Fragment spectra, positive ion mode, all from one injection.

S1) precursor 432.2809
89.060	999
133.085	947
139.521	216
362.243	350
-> The ion is C18H42NO10+. This scan alone may not settle the call. It comes off at 189 s.

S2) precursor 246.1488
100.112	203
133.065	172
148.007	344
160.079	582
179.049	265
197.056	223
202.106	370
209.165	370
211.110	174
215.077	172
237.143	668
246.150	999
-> Ion formula probably C15H20NO2+. This scan alone may not settle the call. Much of the strong signal is not assigned to this ion. It comes off at 117 s.

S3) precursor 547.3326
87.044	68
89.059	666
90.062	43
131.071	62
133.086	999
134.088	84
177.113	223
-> Likely dodecaethylene glycol, OCCOCCOCCOCCOCCOCCOCCOCCOCCOCCOCCOCCO (C24H50O13, [M+H]+). Class: Organooxygen compounds. Estimated probability 0.83. It comes off at 207 s.
Peak formulas, by exact mass: 87.044 C4H7O2+; 89.059 C4H9O2+ (piece *CCOCCO); 133.086 C6H13O3+ (piece *CCOCCOCCO); 177.113 C8H17O4+ (piece *CCOCCOCCOCCO)
Chance of each structure for C24H50O13 [M+H]+: dodecaethylene glycol, OCCOCCOCCOCCOCCOCCOCCOCCOCCOCCOCCOCCO 83%; something else 17%

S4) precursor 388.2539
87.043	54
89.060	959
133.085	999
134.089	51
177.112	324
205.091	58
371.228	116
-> Likely Octaethylene glycol, OCCOCCOCCOCCOCCOCCOCCOCCO (C16H34O9, [M+NH4]+). Class: Organooxygen compounds. Estimated probability 0.90. It comes off at 178 s.
Peak formulas, by exact mass: 87.043 C4H7O2+; 89.060 C4H9O2+ (piece *CCOCCO); 133.085 C6H13O3+ (piece *CCOCCOCCO); 177.112 C8H17O4+ (piece *CCOCCOCCOCCO); 371.228 C16H35O9+ (loss of NH3)
Chance of each structure for C16H34O9 [M+NH4]+: Octaethylene glycol, OCCOCCOCCOCCOCCOCCOCCOCCO 90%; something else 10%

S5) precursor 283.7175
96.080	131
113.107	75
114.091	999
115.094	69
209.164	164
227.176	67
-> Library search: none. No formula scored well. It comes off at 219 s.

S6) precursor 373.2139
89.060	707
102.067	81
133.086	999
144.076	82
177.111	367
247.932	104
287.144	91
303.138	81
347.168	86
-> Reads as magnesium adduct ion (MgC17H35NO4S+). Estimated probability 0.54. It comes off at 223 s.

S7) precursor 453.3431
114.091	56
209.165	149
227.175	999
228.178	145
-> Ion formula probably C24H45N4O4+. Estimated probability 0.74. It comes off at 84 s.
Peak formulas, by exact mass: 114.091 C6H12NO+; 209.165 C12H21N2O+; 227.175 C12H23N2O2+

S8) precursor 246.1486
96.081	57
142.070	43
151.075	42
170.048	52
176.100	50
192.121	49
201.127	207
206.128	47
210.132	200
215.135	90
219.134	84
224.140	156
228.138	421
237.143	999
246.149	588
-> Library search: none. No formula scored well. Mass differences fit H2O to 228.138, CH3NO to 201.127. Small ions: 96.081 C6H10N+. It comes off at 204 s.

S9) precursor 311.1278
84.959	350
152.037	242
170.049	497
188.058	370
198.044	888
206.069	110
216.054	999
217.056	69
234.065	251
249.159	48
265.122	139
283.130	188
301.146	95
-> Reads as calcium adduct ion (CaC13H23N2O4+). Estimated probability 0.59. It comes off at 79 s.

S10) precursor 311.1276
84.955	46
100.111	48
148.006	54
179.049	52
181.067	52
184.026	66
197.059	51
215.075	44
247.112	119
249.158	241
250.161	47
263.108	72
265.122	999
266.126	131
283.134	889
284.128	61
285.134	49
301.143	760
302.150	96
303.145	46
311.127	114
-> Ion formula probably C19H19O4+. Possibly formed in the source. It comes off at 119 s.

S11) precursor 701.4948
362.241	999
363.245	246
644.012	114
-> Ion C36H66N6NaO6+, likely [2M+Na]+ of C18H33N3O3; structure open. Another ion of the same compound would help confirm this. Estimated probability 0.74. It comes off at 189 s.
Peak formulas, by exact mass: 362.241 C18H33N3NaO3+

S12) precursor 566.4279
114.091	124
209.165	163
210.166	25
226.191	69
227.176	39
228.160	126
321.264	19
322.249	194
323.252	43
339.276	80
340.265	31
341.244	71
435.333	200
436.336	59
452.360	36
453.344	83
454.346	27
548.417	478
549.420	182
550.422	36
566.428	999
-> Ion C30H56N5O5+, likely [M+H]+ of C30H55N5O5; structure open. Estimated probability 0.85. It comes off at 220 s.
Peak formulas, by exact mass: 114.091 C6H12NO+; 209.165 C12H21N2O+; 226.191 C12H24N3O+; 228.160 C12H22NO3+; 321.264 C18H33N4O+; 322.249 C18H32N3O2+; 339.276 C18H35N4O2+; 341.244 C18H33N2O4+; 435.333 C24H43N4O3+; 452.360 C24H46N5O3+; 548.417 C30H54N5O4+ (loss of H2O); 566.428 C30H56N5O5+ precursor
Chance of each structure for C30H55N5O5 [M+H]+: O=C1CCCCCNC(=O)CCCCCNC(=O)CCCCCNC(=O)CCCCCNC(=O)CCCCCN1 45%; something else 55%

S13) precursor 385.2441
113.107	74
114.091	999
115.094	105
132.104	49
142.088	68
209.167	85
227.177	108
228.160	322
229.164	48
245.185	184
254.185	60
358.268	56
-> Ion formula probably C17H37O9+. This scan alone may not settle the call. Much of the strong signal is not assigned to this ion. It comes off at 200 s.

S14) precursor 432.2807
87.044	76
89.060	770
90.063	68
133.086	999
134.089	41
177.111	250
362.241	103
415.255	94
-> Likely Nonaethylene glycol, OCCOCCOCCOCCOCCOCCOCCOCCOCCO (C18H38O10, [M+NH4]+). Class: Organooxygen compounds. Estimated probability 0.87. It comes off at 188 s.
Peak formulas, by exact mass: 87.044 C4H7O2+; 89.060 C4H9O2+ (piece *CCOCCO); 133.086 C6H13O3+ (piece *CCOCCOCCO); 177.111 C8H17O4+ (piece *CCOCCOCCOCCO); 415.255 C18H39O10+ (loss of NH3)
Chance of each structure for C18H38O10 [M+NH4]+: Nonaethylene glycol, OCCOCCOCCOCCOCCOCCOCCOCCOCCO 87%; something else 13%

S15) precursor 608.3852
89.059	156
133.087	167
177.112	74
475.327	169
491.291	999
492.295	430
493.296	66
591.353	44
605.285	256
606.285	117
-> The ion is C26H58NO14+. It comes off at 212 s.

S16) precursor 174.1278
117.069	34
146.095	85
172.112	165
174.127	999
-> The ion is C12H16N+. It comes off at 176 s.

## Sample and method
Source given for the study: Marine Sediment
Acquired on: impact
Study design: Marine reef sediment samples were extracted with methanol and profiled by untargeted LC-MS/MS for a molecular networking survey. No experimental treatment groups are defined; samples are environmental sediments with solvent blanks and standard mixes.
Extract: 50% methanol
Method: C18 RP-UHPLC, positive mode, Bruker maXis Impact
Material: marine reef sediment
Data set: SEED Sediment Samples Dec 2018
